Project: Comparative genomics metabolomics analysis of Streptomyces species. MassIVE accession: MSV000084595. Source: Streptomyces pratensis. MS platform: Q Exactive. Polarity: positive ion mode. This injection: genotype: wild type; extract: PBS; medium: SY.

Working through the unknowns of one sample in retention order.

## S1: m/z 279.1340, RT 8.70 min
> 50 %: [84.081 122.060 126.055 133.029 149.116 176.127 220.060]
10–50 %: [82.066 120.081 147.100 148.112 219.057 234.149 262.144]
Losses from the precursor: C3H9N to 220.060. By mass alone: 148.112 C10H14N+, 126.055 C6H8NO2+, 122.060 C7H8NO+, 120.081 C8H10N+, 84.081 C5H10N+, 82.066 C5H8N+. Possible markers: 120.081 (phenylalanine immonium), 84.081 (lysine or pipecolate immonium).

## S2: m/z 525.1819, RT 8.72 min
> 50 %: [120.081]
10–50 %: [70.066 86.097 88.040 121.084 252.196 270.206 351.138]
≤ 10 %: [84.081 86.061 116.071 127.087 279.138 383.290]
By mass alone: 127.087 C6H11N2O+, 120.081 C8H10N+, 116.071 C5H10NO2+, 88.040 C3H6NO2+, 86.097 C5H12N+, 86.061 C4H8NO+, 84.081 C5H10N+. Possible markers: 120.081 (phenylalanine immonium).

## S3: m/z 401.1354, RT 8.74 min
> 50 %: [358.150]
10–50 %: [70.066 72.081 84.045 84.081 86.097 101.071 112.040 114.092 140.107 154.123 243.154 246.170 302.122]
By mass alone: 154.123 C9H16NO+, 140.107 C8H14NO+, 114.092 C6H12NO+, 112.040 C5H6NO2+, 101.071 C4H9N2O+, 86.097 C5H12N+, 84.081 C5H10N+, 84.045 C4H6NO+, 72.081 C4H10N+, 70.066 C4H8N+. Possible markers: 86.097 (leucine or isoleucine immonium), 84.081 (lysine or pipecolate immonium), 84.045 (glutamate or glutamine fragment).

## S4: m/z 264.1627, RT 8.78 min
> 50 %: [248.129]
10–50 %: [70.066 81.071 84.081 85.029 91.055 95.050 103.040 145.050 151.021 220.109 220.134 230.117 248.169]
By mass alone: 103.040 C4H7O3+, 84.081 C5H10N+, 70.066 C4H8N+. Possible markers: 84.081 (lysine or pipecolate immonium), 70.066 (proline immonium).

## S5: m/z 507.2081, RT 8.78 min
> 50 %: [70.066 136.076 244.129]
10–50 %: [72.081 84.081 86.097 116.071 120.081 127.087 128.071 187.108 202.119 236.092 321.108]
C23H31N4O9+; most likely C23H30N4O9 as [M+H]+. No structure assigned. Confidence 0.78.
Peak assignments: 70.066 C4H8N+; 72.081 C4H10N+; 84.081 C5H10N+; 86.097 C5H12N+; 116.071 C5H10NO2+; 120.081 C8H10N+; 127.087 C6H11N2O+; 128.071 C6H10NO2+; 136.076 C8H10NO+; 187.108 C8H15N2O3+; 202.119 C8H16N3O3+; 236.092 C12H14NO4+; 244.129 C10H18N3O4+; 321.108 C15H17N2O6+

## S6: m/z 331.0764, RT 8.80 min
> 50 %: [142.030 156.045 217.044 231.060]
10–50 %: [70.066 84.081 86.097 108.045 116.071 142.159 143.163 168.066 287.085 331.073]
By mass alone: 168.066 C8H10NO3+, 116.071 C5H10NO2+, 108.045 C6H6NO+, 86.097 C5H12N+, 84.081 C5H10N+. Possible markers: 86.097 (leucine or isoleucine immonium), 84.081 (lysine or pipecolate immonium).

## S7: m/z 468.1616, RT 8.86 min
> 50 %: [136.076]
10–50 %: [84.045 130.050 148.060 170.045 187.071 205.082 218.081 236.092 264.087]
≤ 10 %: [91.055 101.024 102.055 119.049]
C20H26N3O10+; most likely C20H25N3O10 as [M+H]+. No structure assigned. Confidence 0.75.
Peak assignments: 84.045 C4H6NO+; 91.055 C7H7+; 101.024 C4H5O3+; 102.055 C4H8NO2+; 119.049 C8H7O+; 130.050 C5H8NO3+; 136.076 C8H10NO+; 148.060 C5H10NO4+; 170.045 C7H8NO4+; 187.071 C7H11N2O4+; 205.082 C7H13N2O5+; 218.081 C12H12NO3+; 236.092 C12H14NO4+; 264.087 C13H14NO5+

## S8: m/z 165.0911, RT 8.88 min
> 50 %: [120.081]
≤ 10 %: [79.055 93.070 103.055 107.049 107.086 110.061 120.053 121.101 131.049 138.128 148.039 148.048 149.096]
By mass alone: 120.081 C8H10N+, 103.055 C8H7+. Possible markers: 120.081 (phenylalanine immonium).

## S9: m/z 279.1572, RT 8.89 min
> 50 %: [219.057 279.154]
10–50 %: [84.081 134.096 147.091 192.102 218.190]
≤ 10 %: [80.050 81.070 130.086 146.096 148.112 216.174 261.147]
Losses from the precursor: H2O to 261.147. By mass alone: 148.112 C10H14N+, 147.091 C9H11N2+, 146.096 C10H12N+, 134.096 C9H12N+, 130.086 C6H12NO2+, 84.081 C5H10N+, 81.070 C6H9+, 80.050 C5H6N+. Possible markers: 84.081 (lysine or pipecolate immonium).

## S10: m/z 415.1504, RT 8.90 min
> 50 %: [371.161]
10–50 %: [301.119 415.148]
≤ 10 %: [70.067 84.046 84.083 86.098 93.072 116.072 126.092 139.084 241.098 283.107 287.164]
Composition C21H23N2O7+; not identified further. A better scan would help confirm this. Confidence 0.91.
Peak assignments: 126.092 C7H12NO+; 283.107 C16H15N2O3+; 301.119 C16H17N2O4+; 371.161 C20H23N2O5+ loss of CO2; 415.148 C21H23N2O7+ precursor

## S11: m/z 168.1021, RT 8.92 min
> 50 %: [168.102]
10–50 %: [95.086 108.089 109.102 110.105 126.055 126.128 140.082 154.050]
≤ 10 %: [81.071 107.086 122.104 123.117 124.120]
Composition C9H14NO2+; not identified further.

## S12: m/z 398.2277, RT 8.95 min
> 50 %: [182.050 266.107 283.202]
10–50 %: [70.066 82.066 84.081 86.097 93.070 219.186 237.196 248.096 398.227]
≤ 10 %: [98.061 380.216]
By mass alone: 98.061 C5H8NO+, 93.070 C7H9+, 86.097 C5H12N+, 84.081 C5H10N+, 82.066 C5H8N+, 70.066 C4H8N+. Possible markers: 84.081 (lysine or pipecolate immonium).

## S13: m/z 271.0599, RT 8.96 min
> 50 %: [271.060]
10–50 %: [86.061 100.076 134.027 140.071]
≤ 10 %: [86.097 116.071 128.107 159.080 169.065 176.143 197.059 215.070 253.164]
Candidate ion formulas, none certain: C7H15N2O7S+ 0.13. Losses from the precursor: C2H2O3 to 197.059. By mass alone: 140.071 C7H10NO2+, 116.071 C5H10NO2+, 100.076 C5H10NO+, 86.097 C5H12N+, 86.061 C4H8NO+. Possible markers: 86.097 (leucine or isoleucine immonium).

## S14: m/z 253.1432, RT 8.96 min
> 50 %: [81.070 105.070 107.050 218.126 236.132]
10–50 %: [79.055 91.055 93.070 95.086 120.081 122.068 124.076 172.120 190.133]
By mass alone: 120.081 C8H10N+, 107.050 C7H7O+, 105.070 C8H9+, 95.086 C7H11+, 93.070 C7H9+, 91.055 C7H7+, 81.070 C6H9+, 79.055 C6H7+. Possible markers: 120.081 (phenylalanine immonium), 91.055 (benzyl or tropylium).

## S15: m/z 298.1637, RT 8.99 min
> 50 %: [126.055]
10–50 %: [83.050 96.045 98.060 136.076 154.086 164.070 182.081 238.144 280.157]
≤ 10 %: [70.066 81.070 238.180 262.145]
Losses from the precursor: C2H4O2 to 238.144. By mass alone: 154.086 C8H12NO2+, 136.076 C8H10NO+, 126.055 C6H8NO2+, 98.060 C5H8NO+, 96.045 C5H6NO+, 83.050 C5H7O+, 81.070 C6H9+, 70.066 C4H8N+. Possible markers: 136.076 (tyrosine immonium).

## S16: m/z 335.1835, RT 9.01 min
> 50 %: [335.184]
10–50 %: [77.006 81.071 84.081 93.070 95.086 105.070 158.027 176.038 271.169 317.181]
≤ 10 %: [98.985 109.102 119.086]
By mass alone: 119.086 C9H11+, 109.102 C8H13+, 105.070 C8H9+, 95.086 C7H11+, 93.070 C7H9+, 84.081 C5H10N+, 81.071 C6H9+. Possible markers: 84.081 (lysine or pipecolate immonium).

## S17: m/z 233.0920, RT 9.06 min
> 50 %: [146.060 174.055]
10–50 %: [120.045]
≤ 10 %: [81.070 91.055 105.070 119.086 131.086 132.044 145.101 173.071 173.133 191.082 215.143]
Best ion formula, uncertain: C12H13N2O3+. This spectrum alone may not be enough to confirm it. Confidence 0.82.
Structure candidates, most likely first: 12% CC(=O)NC1CC(=O)c2ccccc2NC1=O as [M+H]+ (in silico); 4% CC(=O)NC(=O)Cc1c[nH]c2ccc(O)cc12 as [M+H]+ (in silico); 3% 2-acetamido-4-(2-aminophenyl)-4-oxobutanoic acid, CC(=O)NC(CC(=O)c1ccccc1N)C(=O)O as [M+H-H2O]+; 81% not listed
Peak assignments: 91.055 C7H7+; 105.070 C8H9+; 120.045 C7H6NO+; 131.086 C10H11+; 132.044 C8H6NO+; 146.060 C9H8NO+ loss of C3H5NO2; 174.055 C10H8NO2+ loss of C2H5NO; 191.082 C10H11N2O2+ loss of C2H2O

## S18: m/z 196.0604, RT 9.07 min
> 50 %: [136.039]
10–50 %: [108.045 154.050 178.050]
Likely N-Acetyl Mesalazine, CC(=O)Nc1ccc(O)c(C(=O)O)c1 (C9H9NO4, [M+H]+). Confidence 0.83.
Structure candidates for C9H9NO4 [M+H]+, most likely first: 83% N-Acetyl Mesalazine, CC(=O)Nc1ccc(O)c(C(=O)O)c1; 17% not listed
Peak assignments: 108.045 C6H6NO+ loss of C3H4O3; 136.039 C7H6NO2+ loss of C2H4O2; 154.050 C7H8NO3+ loss of C2H2O; 178.050 C9H8NO3+ loss of H2O

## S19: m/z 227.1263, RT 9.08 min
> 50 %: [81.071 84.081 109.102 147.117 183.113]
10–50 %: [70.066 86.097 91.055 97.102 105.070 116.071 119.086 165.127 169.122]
By mass alone: 169.122 C10H17O2+, 165.127 C11H17O+, 147.117 C11H15+, 119.086 C9H11+, 109.102 C8H13+, 105.070 C8H9+, 97.102 C7H13+, 86.097 C5H12N+, 84.081 C5H10N+, 70.066 C4H8N+. Possible markers: 86.097 (leucine or isoleucine immonium), 84.081 (lysine or pipecolate immonium), 70.066 (proline immonium).

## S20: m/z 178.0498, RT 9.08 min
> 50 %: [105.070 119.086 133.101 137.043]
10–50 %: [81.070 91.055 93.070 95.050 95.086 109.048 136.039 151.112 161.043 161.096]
Best ion formula, uncertain: C9H8NO3+. Some main peaks are unassigned, so the spectrum may be mixed.

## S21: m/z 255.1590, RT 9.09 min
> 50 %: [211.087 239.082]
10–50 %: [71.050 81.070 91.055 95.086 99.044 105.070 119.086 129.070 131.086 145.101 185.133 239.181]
By mass alone: 119.086 C9H11+, 105.070 C8H9+, 99.044 C5H7O2+, 95.086 C7H11+, 91.055 C7H7+, 81.070 C6H9+, 71.050 C4H7O+. Possible markers: 91.055 (benzyl or tropylium).

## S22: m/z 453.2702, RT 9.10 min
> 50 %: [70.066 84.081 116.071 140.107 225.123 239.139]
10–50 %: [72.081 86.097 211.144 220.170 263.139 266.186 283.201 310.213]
Best ion formula, uncertain: C22H37N4O6+. A better scan would help confirm this. Confidence 0.89.
Peak assignments: 70.066 C4H8N+; 72.081 C4H10N+; 84.081 C5H10N+; 86.097 C5H12N+; 116.071 C5H10NO2+; 140.107 C8H14NO+; 211.144 C11H19N2O2+; 220.170 C14H22NO+; 225.123 C11H17N2O3+; 239.139 C12H19N2O3+; 263.139 C14H19N2O3+; 266.186 C14H24N3O2+; 283.201 C15H27N2O3+; 310.213 C16H28N3O3+

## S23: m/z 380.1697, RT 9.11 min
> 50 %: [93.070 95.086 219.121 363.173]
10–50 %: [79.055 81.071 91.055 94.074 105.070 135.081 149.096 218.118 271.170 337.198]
C19H26NO7+; most likely C19H25NO7 as [M+H]+. No structure assigned. A better scan would help confirm this. Confidence 0.83.
Peak assignments: 79.055 C6H7+; 81.071 C6H9+; 91.055 C7H7+; 93.070 C7H9+; 95.086 C7H11+; 105.070 C8H9+; 135.081 C9H11O+; 149.096 C10H13O+; 218.118 C13H16NO2+; 271.170 C18H23O2+

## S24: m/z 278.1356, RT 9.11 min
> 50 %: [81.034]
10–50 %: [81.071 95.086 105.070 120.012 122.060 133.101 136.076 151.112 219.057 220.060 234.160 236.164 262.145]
By mass alone: 151.112 C10H15O+, 136.076 C8H10NO+, 133.101 C10H13+, 122.060 C7H8NO+, 105.070 C8H9+, 95.086 C7H11+, 81.071 C6H9+, 81.034 C5H5O+. Possible markers: 136.076 (tyrosine immonium).

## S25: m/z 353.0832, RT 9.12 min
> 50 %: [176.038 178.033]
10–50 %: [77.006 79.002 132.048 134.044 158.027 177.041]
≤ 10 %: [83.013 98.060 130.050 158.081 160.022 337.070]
Candidate ion formulas, none certain: C12H21N2O6S2+ 0.10. By mass alone: 130.050 C5H8NO3+.

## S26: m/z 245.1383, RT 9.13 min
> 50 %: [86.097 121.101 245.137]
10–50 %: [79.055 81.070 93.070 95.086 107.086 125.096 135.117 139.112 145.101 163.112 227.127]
By mass alone: 139.112 C9H15O+, 135.117 C10H15+, 125.096 C8H13O+, 121.101 C9H13+, 107.086 C8H11+, 95.086 C7H11+, 93.070 C7H9+, 86.097 C5H12N+, 81.070 C6H9+, 79.055 C6H7+. Possible markers: 86.097 (leucine or isoleucine immonium).

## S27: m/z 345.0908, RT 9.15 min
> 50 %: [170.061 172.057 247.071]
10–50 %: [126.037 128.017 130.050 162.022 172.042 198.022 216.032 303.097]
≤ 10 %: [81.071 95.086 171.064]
By mass alone: 130.050 C5H8NO3+, 95.086 C7H11+, 81.071 C6H9+.

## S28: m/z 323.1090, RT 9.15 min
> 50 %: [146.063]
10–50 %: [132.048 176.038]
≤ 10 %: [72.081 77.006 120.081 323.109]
Candidate ion formulas, none certain: C12H23N2O4S2+ 0.48. By mass alone: 120.081 C8H10N+, 72.081 C4H10N+.

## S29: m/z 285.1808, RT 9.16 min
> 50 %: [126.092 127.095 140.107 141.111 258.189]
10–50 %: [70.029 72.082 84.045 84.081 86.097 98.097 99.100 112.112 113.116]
Best ion formula, uncertain: C14H25N2O4+. Confidence 0.61.
Peak assignments: 70.029 C3H4NO+; 72.082 C4H10N+; 84.045 C4H6NO+; 84.081 C5H10N+; 86.097 C5H12N+; 98.097 C6H12N+; 112.112 C7H14N+; 126.092 C7H12NO+; 140.107 C8H14NO+
